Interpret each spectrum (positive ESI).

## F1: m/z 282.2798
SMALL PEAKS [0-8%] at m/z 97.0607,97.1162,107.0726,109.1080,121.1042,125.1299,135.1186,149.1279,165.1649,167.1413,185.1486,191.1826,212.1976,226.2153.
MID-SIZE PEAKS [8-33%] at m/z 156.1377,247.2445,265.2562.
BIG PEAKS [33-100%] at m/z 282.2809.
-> The ion is C18H36NO+. Eluted at 7.2 min.

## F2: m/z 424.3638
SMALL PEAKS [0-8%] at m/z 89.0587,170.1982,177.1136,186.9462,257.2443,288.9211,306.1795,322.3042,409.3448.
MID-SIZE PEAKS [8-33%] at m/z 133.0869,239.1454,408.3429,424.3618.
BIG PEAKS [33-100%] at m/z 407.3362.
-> Ion formula probably C22H50NO6+. This ion alone may not settle the call. Eluted at 6.7 min.
Peaks: 424.3618 = C22H50NO6+ precursor; 407.3362 = C22H47O6+ (NH3 lost)

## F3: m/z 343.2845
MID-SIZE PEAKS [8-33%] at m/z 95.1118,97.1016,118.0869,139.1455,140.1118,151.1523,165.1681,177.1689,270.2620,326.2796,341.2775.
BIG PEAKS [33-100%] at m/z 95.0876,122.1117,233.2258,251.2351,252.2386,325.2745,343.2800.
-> Ion formula probably C20H39O4+. Some main peaks are unassigned, so the spectrum may be mixed. Eluted at 7.0 min.

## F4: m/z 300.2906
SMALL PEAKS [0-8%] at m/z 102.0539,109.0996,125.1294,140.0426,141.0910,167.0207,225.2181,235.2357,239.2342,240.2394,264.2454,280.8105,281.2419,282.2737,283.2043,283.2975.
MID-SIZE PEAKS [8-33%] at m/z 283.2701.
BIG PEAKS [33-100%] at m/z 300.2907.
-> The ion is C18H38NO2+. A better scan would help confirm this. Eluted at 6.8 min.

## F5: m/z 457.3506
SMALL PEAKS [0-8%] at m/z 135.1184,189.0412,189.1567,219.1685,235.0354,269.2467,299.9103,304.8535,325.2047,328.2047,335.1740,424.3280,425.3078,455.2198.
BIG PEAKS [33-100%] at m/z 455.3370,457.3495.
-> Ion formula probably C26H49O6+. A better scan would help confirm this. Eluted at 7.4 min.

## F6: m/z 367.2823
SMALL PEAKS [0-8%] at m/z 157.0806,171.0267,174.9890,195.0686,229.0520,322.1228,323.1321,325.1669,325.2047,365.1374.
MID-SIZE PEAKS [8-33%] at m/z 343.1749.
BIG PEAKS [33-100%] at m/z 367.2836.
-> Ion formula probably C20H40NaO4+. This ion alone may not settle the call. Eluted at 7.4 min.

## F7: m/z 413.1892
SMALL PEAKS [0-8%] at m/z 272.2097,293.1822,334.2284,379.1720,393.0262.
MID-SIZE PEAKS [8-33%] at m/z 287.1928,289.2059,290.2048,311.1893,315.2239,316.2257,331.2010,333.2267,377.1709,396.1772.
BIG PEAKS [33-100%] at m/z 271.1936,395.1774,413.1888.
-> [M+H]+ of C23H28N2O3S; best candidate, uncertain: Cinalukast, CCC(CC)(CC(=O)Nc1cccc(C=Cc2nc(C3CCC3)cs2)c1)C(=O)O. A better scan would help confirm this. Eluted at 6.7 min.
Peaks: 413.1888 = C23H29N2O3S+ precursor; 395.1774 = C23H27N2O2S+ (H2O lost); 377.1709 = C23H25N2OS+ (2 H2O lost); 331.2010 = C19H27N2O3+ (C4H2S lost)
Possible structures for C23H28N2O3S [M+H]+ (probability): Cinalukast, CCC(CC)(CC(=O)Nc1cccc(C=Cc2nc(C3CCC3)cs2)c1)C(=O)O 56%; none of these 44%

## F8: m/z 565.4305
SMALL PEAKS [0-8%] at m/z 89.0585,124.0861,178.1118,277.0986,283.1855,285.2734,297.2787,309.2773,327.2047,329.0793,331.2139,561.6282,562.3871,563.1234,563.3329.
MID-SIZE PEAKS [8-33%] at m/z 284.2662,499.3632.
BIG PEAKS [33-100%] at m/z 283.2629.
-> Ion formula probably C30H61O9+. Eluted at 7.6 min.
Peaks: 499.3632 = C28H51O7+ (C2H10O2 lost); 327.2047 = C14H31O8+; 309.2773 = C20H37O2+; 297.2787 = C19H37O2+; 283.2629 = C18H35O2+; 89.0585 = C4H9O2+

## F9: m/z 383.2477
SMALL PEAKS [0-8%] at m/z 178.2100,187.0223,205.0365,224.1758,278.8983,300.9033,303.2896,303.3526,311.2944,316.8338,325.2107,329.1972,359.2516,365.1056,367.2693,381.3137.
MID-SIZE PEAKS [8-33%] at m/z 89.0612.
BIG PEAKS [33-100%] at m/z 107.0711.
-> Ion formula probably C18H39O6S+. This ion alone may not settle the call. Eluted at 7.0 min.
Peaks: 107.0711 = C4H11O3+; 89.0612 = C4H9O2+

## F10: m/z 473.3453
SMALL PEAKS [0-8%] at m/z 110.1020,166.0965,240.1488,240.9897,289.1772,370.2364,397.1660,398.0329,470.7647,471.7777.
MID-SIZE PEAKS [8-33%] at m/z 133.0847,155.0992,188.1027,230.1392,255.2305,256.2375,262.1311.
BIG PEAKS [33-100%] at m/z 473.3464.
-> Ion formula probably C24H50NaO7+. This ion alone may not settle the call. Eluted at 6.7 min.

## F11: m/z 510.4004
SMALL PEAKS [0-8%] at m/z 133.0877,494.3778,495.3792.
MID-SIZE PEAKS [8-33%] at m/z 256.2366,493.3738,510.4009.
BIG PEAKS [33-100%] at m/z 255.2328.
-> [M+NH4]+ of C26H52O8; a weak lead is CCCCCCCCCCCCCC(=O)OCCOCCOCCOCCOCCOCCO or something close to it. Class: Fatty Acyls. Eluted at 7.0 min.
Peaks: 510.4009 = C26H56NO8+ precursor; 493.3738 = C26H53O8+ (NH3 lost); 255.2328 = C16H31O2+
Possible structures for C26H52O8 [M+NH4]+ (probability): CCCCCCCCCCCCCC(=O)OCCOCCOCCOCCOCCOCCO 60%; none of these 40%

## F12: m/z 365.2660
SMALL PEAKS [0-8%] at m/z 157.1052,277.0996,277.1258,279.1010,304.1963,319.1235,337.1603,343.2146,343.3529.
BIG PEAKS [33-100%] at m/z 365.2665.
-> Ion formula probably C20H38NaO4+. This ion alone may not settle the call. Eluted at 7.0 min.

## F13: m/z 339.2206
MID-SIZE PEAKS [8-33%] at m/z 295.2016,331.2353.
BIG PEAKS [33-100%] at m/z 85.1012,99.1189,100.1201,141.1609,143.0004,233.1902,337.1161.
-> Ion formula probably C16H35O5S+. Eluted at 6.7 min.

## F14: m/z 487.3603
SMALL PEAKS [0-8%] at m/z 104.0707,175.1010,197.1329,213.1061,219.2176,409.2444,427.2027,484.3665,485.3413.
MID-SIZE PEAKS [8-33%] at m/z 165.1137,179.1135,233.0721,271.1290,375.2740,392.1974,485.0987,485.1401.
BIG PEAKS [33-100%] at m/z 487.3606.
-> Ion formula probably C25H52NaO7+. This ion alone may not settle the call. Eluted at 7.0 min.

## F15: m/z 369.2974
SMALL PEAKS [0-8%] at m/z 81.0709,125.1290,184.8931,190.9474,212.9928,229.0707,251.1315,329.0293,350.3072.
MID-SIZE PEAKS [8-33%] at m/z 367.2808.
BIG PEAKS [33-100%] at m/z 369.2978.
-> Ion formula probably C22H41O4+. A better scan would help confirm this. Eluted at 7.4 min.

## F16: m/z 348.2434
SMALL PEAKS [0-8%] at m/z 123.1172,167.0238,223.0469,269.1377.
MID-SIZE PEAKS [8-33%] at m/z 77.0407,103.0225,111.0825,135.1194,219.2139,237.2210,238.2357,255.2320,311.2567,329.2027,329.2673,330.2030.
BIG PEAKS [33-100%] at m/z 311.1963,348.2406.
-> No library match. Formula: undetermined. Eluted at 6.8 min.

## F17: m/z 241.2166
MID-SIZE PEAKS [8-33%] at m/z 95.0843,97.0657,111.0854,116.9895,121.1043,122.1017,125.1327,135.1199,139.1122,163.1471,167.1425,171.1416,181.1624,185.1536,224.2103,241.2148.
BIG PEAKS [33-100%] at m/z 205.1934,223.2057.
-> Likely formula C15H28O2 ([M+H]+, ion C15H29O2+). Eluted at 6.9 min.
Peaks: 241.2148 = C15H29O2+ precursor; 223.2057 = C15H27O+ (H2O lost); 205.1934 = C15H25+ (2 H2O lost); 185.1536 = C11H21O2+ (C4H8 lost); 167.1425 = C11H19O+ (C4H10O lost); 163.1471 = C12H19+ (C3H10O2 lost); 139.1122 = C9H15O+ (C6H14O lost); 125.1327 = C9H17+ (C6H12O2 lost); 97.0657 = C6H9O+ (C9H20O lost); 95.0843 = C7H11+ (C8H18O2 lost)

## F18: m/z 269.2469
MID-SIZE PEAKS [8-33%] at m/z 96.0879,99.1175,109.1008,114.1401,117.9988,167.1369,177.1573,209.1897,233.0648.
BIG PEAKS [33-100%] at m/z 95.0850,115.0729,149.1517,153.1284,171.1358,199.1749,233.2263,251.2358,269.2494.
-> Probably FA 17:1, C17H32O2, as [M+H]+. Eluted at 7.4 min.
Peaks: 269.2494 = C17H33O2+ precursor; 251.2358 = C17H31O+ (H2O lost); 233.2263 = C17H29+ (2 H2O lost); 209.1897 = C14H25O+ (C3H8O lost); 153.1284 = C10H17O+ (C7H16O lost); 109.1008 = C8H13+ (C9H20O2 lost); 99.1175 = C7H15+ (C10H18O2 lost); 95.0850 = C7H11+ (C10H22O2 lost)

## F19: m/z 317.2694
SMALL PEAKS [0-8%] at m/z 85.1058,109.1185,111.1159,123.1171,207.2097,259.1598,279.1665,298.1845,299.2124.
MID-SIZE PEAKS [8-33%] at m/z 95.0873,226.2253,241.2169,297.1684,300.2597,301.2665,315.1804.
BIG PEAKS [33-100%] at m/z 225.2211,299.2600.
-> A weak lead: MG 15:0, C18H36O4, [M+H]+. A better scan would help confirm this. Eluted at 6.9 min.
Peaks: 299.2600 = C18H35O3+ (H2O lost); 241.2169 = C15H29O2+ (C3H8O2 lost); 225.2211 = C15H29O+ (C3H8O3 lost); 207.2097 = C15H27+ (C3H10O4 lost); 123.1171 = C9H15+ (C9H22O4 lost); 111.1159 = C8H15+; 95.0873 = C7H11+

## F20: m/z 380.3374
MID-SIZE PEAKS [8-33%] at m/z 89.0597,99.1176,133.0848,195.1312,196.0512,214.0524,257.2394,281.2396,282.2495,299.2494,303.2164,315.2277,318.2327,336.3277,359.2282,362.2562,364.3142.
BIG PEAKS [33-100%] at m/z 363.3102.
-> [M+NH4]+ of C20H42O5; a weak lead is 3,6,9,12-Tetraoxatetracosan-1-ol, CCCCCCCCCCCCOCCOCCOCCOCCO or something close to it. Some main peaks are unassigned, so the spectrum may be mixed. Eluted at 6.7 min.

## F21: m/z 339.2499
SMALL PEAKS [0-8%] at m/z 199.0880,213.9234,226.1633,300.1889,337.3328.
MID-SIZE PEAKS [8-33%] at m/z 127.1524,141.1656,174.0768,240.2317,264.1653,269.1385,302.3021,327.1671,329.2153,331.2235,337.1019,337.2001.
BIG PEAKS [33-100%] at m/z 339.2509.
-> The ion is C18H36NaO4+. This ion alone may not settle the call. Eluted at 6.8 min.

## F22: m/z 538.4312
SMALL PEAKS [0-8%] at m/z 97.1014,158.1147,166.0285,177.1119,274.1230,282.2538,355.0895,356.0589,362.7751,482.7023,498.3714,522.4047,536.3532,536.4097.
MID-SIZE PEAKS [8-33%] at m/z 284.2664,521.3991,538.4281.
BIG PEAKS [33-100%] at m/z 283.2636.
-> [M+NH4]+ of C28H56O8; a weak lead is CCCCCCCCCCCCCCCC(=O)OCCOCCOCCOCCOCCOCCO or something close to it. Class: Fatty Acyls. Eluted at 7.6 min.
Peaks: 538.4281 = C28H60NO8+ precursor; 522.4047 = C27H56NO8+ (CH4 lost); 521.3991 = C28H57O8+ (NH3 lost); 283.2636 = C18H35O2+
Possible structures for C28H56O8 [M+NH4]+ (probability): CCCCCCCCCCCCCCCC(=O)OCCOCCOCCOCCOCCOCCO 68%; none of these 32%

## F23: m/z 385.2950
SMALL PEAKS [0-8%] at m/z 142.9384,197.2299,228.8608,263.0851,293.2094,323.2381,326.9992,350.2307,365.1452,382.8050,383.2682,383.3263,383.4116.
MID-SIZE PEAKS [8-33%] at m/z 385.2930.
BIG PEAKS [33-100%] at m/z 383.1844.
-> The ion is C20H42NaO5+. This ion alone may not settle the call. Some main peaks are unassigned, so the spectrum may be mixed. Eluted at 6.7 min.

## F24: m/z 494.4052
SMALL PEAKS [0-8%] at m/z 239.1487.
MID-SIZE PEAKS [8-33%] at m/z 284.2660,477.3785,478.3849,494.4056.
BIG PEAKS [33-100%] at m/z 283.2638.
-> The ion is C26H56NO7+. Some main peaks are unassigned, so the spectrum may be mixed. Eluted at 7.6 min.

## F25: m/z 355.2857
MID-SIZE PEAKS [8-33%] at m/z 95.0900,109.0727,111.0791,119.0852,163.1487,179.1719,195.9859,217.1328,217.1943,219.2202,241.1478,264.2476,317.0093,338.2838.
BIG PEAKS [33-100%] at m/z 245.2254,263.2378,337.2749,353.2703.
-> Probably MG 18:2, C21H38O4, as [M+H]+. Eluted at 7.1 min.
Peaks: 337.2749 = C21H37O3+ (H2O lost); 263.2378 = C18H31O+ (C3H8O3 lost); 245.2254 = C18H29+ (C3H10O4 lost); 163.1487 = C12H19+ (C9H20O4 lost); 119.0852 = C9H11+; 111.0791 = C7H11O+

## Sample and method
Sample origin: Homo sapiens
Instrument: maXis
Material: facial skin swab
Clinical group: healthy
Extract: ethanol-water 1:1
Method: C18 reverse phase, ESI positive, maXis
Title: Shiseido skin samples
Accession: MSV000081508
